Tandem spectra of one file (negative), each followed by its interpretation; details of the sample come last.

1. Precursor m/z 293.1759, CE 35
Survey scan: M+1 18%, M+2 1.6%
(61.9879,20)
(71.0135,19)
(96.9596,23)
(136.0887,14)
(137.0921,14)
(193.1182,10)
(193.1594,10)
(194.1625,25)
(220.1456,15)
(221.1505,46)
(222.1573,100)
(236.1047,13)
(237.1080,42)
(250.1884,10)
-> Tentative composition C17H25O4-. Some main peaks are unassigned, so the spectrum may be mixed. tR 11 s.

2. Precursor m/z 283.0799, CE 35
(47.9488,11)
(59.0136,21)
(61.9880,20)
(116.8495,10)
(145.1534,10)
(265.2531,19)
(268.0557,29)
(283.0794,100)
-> Tentative composition C17H15O2S-. This scan alone may not settle the call. The spectrum may be mixed. tR 11 s.

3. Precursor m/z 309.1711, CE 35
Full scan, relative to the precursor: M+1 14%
(59.0135,8) "C2H3O2-"
(61.9880,9)
(96.9596,46)
(99.0083,29) "C4H3O3-"
(151.0394,28) "C8H7O3-"
(152.0836,100) "C9H12O2-•"
(162.1042,10) "C11H14O-•"
(179.1073,10) "C11H15O2-"
(180.0788,6)
(190.0995,6)
(208.1097,6)
(209.1538,65) "C13H21O2-"
(219.1750,8) "C15H23O-"
(309.1708,34) "precursor"
-> Tentative composition C17H25O5-. Estimated probability 0.83. tR 12 s.

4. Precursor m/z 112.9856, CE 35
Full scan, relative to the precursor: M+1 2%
(40.0189,3)
(41.0029,3)
(68.9953,100) "CF3-"
-> [M-H]- of C2HF3O2; a weak lead is Trifluoroacetic acid, O=C(O)C(F)(F)F or something close to it. Likely class: Carboxylic acids and derivatives. Estimated probability 0.52. tR 12 s.
Structure candidates for C2HF3O2 [M-H]-, most likely first: Trifluoroacetic acid, O=C(O)C(F)(F)F 0.49; none of these 0.51

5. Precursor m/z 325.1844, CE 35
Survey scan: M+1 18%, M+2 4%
(59.0134,10) "C2H3O2-"
(61.9880,11)
(72.0633,3)
(79.9571,4)
(119.0494,4)
(168.8164,3)
(170.0040,4)
(183.0116,100) "C8H7O3S-"
(184.0151,64)
(185.0073,5)
(185.0228,9)
(193.7731,4)
(197.0274,12) "C9H9O3S-"
(198.0302,3)
-> Ion formula C18H29O3S-; adduct and structure open. Likely class: Benzene and substituted derivatives. This scan alone may not settle the call. Estimated probability 0.98. tR 12 s.

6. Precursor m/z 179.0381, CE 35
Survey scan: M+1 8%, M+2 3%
(59.0134,100) "C2H3O2-"
(68.9954,5)
(92.0263,2)
-> Tentative composition C6H11O4S-. Estimated probability 0.67. tR 12 s.

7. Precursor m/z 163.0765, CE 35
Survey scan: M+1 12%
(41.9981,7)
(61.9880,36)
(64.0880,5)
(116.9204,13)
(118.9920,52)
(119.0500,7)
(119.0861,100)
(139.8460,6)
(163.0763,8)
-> Ion formula C10H11O2-; adduct and structure open. Some main peaks are unassigned, so the spectrum may be mixed. tR 12 s.

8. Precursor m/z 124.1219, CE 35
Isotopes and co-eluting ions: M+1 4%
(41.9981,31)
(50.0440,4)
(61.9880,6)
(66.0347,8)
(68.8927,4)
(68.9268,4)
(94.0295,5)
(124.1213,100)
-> No confident match or formula. tR 12 s.

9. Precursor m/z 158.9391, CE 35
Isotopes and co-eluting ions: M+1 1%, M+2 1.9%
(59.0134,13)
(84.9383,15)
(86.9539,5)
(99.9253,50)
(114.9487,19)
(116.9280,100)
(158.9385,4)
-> Likely inorganic or metal-containing ion. Estimated probability 0.80. tR 12 s.

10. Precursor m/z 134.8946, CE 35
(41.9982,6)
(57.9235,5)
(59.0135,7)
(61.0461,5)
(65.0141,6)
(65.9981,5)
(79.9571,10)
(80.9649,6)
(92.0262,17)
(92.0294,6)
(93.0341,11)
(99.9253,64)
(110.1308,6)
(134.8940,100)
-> No confident match or formula. tR 13 s.

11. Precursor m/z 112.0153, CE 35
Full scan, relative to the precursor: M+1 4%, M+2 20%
(40.0189,4) "C2H2N-"
(41.0029,2)
(41.0141,11)
(41.9981,100) "CNO-"
(68.9954,8)
(112.0147,11) "precursor"
-> Tentatively 2H-1,2,4-triazine-3,5-dione, O=c1cn[nH]c(=O)[nH]1 (C3H3N3O2, [M-H]-). Likely class: Diazines. Estimated probability 0.69. tR 13 s.
Structure candidates for C3H3N3O2 [M-H]-, most likely first: 2H-1,2,4-triazine-3,5-dione, O=c1cn[nH]c(=O)[nH]1 0.69; 2-amino-1H-imidazole-4,5-dione, NC1=NC(=O)C(=O)N1 0.05; none of these 0.26

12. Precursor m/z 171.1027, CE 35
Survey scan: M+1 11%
(41.0028,11) "C2HO-"
(41.9981,100)
(43.0185,15) "C2H3O-"
(57.0342,7) "C3H5O-"
(59.0134,40) "C2H3O2-"
(68.9953,11)
(71.0500,8) "C4H7O-"
(75.0083,12) "C2H3O3-"
(89.0239,55) "C3H5O3-"
(99.0811,21) "C6H11O-"
(127.0758,12) "C7H11O2-"
(127.1126,7) "C8H15O-"
(128.9830,6)
(171.1021,27) "precursor"
-> Ion formula C9H15O3-; adduct and structure open. Estimated probability 1.00. tR 13 s.

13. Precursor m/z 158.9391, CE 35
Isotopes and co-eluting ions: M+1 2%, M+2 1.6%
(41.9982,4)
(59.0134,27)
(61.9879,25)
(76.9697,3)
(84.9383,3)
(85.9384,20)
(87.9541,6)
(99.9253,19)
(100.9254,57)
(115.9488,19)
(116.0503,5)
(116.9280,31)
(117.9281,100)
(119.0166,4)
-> Likely inorganic or metal-containing ion. Estimated probability 0.80. tR 13 s.

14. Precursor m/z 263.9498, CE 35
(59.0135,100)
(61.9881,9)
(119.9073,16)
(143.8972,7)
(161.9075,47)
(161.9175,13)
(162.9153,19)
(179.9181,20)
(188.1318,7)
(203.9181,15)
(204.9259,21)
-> Likely inorganic or metal-containing ion. Estimated probability 0.80. The spectrum may be mixed. tR 13 s.

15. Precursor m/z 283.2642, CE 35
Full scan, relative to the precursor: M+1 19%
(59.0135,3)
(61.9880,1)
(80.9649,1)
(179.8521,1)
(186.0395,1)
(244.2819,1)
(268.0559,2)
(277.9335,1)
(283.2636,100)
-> Ion formula C18H35O2-; adduct and structure open. tR 13 s.

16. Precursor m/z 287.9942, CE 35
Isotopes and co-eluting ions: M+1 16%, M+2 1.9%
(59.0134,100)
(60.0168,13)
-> Tentative formulas, best first: C8H8N3O5P2- (score 0.22, explains 65%). Low-mass fragments fit 59.0134 C2H3O2-. tR 14 s.

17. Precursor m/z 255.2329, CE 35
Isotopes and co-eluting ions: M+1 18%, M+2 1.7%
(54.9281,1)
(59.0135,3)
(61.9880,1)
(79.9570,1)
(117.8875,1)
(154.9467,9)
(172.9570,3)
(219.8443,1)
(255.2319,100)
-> Ion formula C16H31O2-; adduct and structure open. tR 14 s.

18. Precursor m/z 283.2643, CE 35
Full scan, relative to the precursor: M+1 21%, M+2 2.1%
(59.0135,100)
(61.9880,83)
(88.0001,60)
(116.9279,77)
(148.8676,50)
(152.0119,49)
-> Ion formula C18H35O2-; adduct and structure open. Some main peaks are unassigned, so the spectrum may be mixed. tR 14 s.

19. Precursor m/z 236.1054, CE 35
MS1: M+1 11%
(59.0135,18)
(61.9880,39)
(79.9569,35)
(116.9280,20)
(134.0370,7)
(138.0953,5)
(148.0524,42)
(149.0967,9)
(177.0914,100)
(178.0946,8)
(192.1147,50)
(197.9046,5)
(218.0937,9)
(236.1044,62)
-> Tentative formulas, best first: C9H19NO4P- (score 0.21, explains 64%). Precursor loses CO2 to 192.1147. Low-mass fragments fit 59.0135 C2H3O2-. tR 15 s.

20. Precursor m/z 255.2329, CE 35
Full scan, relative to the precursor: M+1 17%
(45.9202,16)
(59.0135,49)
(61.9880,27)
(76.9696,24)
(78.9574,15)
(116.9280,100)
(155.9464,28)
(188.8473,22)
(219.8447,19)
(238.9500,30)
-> Tentative composition C16H31O2-. Some main peaks are unassigned, so the spectrum may be mixed. tR 15 s.

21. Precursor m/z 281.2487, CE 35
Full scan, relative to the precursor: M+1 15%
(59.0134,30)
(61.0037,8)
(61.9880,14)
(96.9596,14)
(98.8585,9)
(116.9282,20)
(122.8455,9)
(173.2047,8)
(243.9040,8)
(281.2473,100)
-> Tentative composition C18H33O2-. tR 15 s.

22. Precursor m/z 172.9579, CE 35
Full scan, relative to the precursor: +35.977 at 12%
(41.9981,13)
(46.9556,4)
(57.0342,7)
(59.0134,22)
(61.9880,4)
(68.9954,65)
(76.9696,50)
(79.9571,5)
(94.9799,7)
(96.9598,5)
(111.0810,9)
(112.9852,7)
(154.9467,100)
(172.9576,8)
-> Likely inorganic or metal-containing ion. Estimated probability 0.80. tR 15 s.

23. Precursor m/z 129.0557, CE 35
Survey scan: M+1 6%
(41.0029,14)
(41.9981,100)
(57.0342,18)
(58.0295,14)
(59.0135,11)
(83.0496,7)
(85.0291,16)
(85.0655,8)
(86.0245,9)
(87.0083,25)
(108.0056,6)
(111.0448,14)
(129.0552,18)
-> Ion formula C6H9O3-; adduct and structure open. tR 16 s.

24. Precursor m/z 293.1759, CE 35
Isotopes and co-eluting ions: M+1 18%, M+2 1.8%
(59.0134,3)
(61.9879,5)
(71.0135,18) "C3H3O2-"
(96.9596,18)
(136.0887,20) "C9H12O-•"
(177.0914,9) "C11H13O2-"
(192.1148,17) "C12H16O2-•"
(193.1590,29) "C13H21O-"
(205.1225,6) "C13H17O2-"
(220.1460,50) "C14H20O2-•"
(221.1538,100) "C14H21O2-"
(236.1045,48) "C13H16O4-•"
(249.1850,6) "C16H25O2-"
(293.1755,7) "precursor"
-> Likely CC(C)(C)C1=CC(O)(CCC(=O)O)C=C(C(C)(C)C)C1=O or a close isomer (C17H26O4, [M-H]-). Likely class: Prenol lipids. Estimated probability 0.83. tR 16 s.
Structure candidates for C17H26O4 [M-H]-, most likely first: CC(C)(C)C1=CC(O)(CCC(=O)O)C=C(C(C)(C)C)C1=O 0.48; none of these 0.52

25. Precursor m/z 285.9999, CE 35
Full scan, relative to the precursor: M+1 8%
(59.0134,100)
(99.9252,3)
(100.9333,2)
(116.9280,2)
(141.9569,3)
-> Tentative formulas, best first: C7H10Cl2N3O5- (score 0.09, explains 65%). Low-mass fragments fit 59.0134 C2H3O2-. tR 16 s.

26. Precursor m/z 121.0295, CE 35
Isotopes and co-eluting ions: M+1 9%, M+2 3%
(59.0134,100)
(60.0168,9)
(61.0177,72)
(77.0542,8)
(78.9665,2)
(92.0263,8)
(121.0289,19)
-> C7H5O2-; most likely C7H6O2 as [M-H]-. No structure assigned. tR 16 s.

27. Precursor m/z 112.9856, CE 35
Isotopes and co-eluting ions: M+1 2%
(40.0189,4)
(41.0029,3)
(68.9954,100) "CF3-"
-> [M-H]- of C2HF3O2; a weak lead is Trifluoroacetic acid, O=C(O)C(F)(F)F or something close to it. Likely class: Carboxylic acids and derivatives. Estimated probability 0.52. tR 16 s.
Structure candidates for C2HF3O2 [M-H]-, most likely first: Trifluoroacetic acid, O=C(O)C(F)(F)F 0.49; none of these 0.51

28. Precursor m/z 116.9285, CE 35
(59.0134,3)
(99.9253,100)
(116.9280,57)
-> Likely inorganic or metal-containing ion. This scan alone may not settle the call. Estimated probability 0.78. tR 16 s.

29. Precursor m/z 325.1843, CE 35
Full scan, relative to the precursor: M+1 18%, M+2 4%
(59.0134,4)
(79.9569,3)
(119.0497,2)
(170.0035,3)
(183.0114,100) "C8H7O3S-"
(184.0192,18) "C8H8O3S-•"
(197.0271,10) "C9H9O3S-"
(198.0348,4)
(325.1833,78) "precursor"
-> [M-H]- of C18H30O3S; a weak lead is 4-dodecan-6-ylbenzenesulfonic acid, CCCCCCC(CCCCC)c1ccc(S(=O)(=O)O)cc1 or something close to it. Likely class: Benzene and substituted derivatives. Estimated probability 0.52. tR 17 s.
Structure candidates for C18H30O3S [M-H]-, most likely first: 4-dodecan-3-ylbenzenesulfonic acid, CCCCCCCCCC(CC)c1ccc(S(=O)(=O)O)cc1 0.30; 4-dodecan-2-ylbenzenesulfonic acid, CCCCCCCCCCC(C)c1ccc(S(=O)(=O)O)cc1 0.09; 4-dodecan-6-ylbenzenesulfonic acid, CCCCCCC(CCCCC)c1ccc(S(=O)(=O)O)cc1 0.03; 4-(4,6,8-trimethylnonan-3-yl)benzenesulfonic acid, CCC(c1ccc(S(=O)(=O)O)cc1)C(C)CC(C)CC(C)C 0.03; none of these 0.55

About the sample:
Species: Homo sapiens
Acquired on: Thermo Orbitrap Fusion Lumos Tribrid
Preparation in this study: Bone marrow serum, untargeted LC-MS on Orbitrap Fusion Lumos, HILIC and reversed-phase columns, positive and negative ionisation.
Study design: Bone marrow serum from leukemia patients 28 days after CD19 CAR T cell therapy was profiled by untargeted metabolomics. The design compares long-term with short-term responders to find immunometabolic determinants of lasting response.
Sample: method: HILIC negative; clinical group: leukemia, long-term responder to CD19 CAR T therapy; material: bone marrow serum; time: day 28 after CAR T infusion; treatment: CD19 CAR T cell therapy
Project: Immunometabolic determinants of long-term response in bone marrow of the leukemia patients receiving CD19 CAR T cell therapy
